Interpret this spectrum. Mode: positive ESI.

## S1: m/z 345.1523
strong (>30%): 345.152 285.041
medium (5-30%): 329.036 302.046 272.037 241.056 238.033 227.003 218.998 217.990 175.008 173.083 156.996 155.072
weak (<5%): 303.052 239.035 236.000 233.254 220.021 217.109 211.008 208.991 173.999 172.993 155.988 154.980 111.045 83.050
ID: Best ion formula, uncertain: C14H26NaO8+. This ion alone may not settle the call. Some main peaks are unassigned, so the spectrum may be mixed. RT = 0.9 min

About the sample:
Organism: Homo sapiens
Instrument: Q Exactive
Study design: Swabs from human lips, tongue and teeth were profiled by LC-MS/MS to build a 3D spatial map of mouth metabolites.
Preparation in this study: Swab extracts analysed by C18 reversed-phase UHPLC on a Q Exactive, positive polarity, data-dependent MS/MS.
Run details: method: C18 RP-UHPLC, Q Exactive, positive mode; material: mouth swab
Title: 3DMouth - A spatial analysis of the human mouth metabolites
Tags: Human, Swab, Mouth, Teeth
